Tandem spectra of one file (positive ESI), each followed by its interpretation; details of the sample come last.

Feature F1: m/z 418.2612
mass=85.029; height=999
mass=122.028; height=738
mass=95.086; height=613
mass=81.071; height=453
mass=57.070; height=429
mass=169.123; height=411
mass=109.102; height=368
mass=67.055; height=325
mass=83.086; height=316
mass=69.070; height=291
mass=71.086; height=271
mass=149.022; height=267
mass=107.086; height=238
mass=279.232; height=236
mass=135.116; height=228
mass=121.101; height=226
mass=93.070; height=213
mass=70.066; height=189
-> Ranked ion formulas (unconfirmed): C21H40NO5S+ (score 0.36, explains 84%). Small ions: 169.123 C10H17O2+, 109.102 C8H13+, 107.086 C8H11+, 95.086 C7H11+, 93.070 C7H9+, 85.029 C4H5O2+, 83.086 C6H11+, 81.071 C6H9+, 71.086 C5H11+, 70.066 C4H8N+, 69.070 C5H9+, 67.055 C5H7+, 57.070 C4H9+. Commonly read as 70.066 (proline immonium), though other structures fit.

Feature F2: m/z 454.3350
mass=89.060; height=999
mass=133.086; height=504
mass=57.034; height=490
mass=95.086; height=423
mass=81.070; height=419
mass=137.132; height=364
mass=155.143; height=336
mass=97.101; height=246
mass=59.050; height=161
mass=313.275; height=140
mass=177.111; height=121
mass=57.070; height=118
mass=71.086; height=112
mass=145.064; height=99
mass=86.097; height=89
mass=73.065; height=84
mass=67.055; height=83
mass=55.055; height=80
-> Small ions: 97.101 C7H13+, 95.086 C7H11+, 89.060 C4H9O2+, 86.097 C5H12N+, 81.070 C6H9+, 73.065 C4H9O+, 71.086 C5H11+, 67.055 C5H7+, 59.050 C3H7O+, 57.070 C4H9+, 57.034 C3H5O+, 55.055 C4H7+. Commonly read as 89.060 (polyethylene glycol unit), though other structures fit.

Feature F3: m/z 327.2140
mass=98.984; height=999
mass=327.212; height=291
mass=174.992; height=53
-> C16H32NaO5+; most likely C16H32O5 as [M+Na]+. No structure assigned. This ion alone may not settle the call. Estimated probability 0.87.

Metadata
Source given for the study: Rattus norvegicus
MS platform: Thermo Q Exactive HF-X Orbitrap
Method: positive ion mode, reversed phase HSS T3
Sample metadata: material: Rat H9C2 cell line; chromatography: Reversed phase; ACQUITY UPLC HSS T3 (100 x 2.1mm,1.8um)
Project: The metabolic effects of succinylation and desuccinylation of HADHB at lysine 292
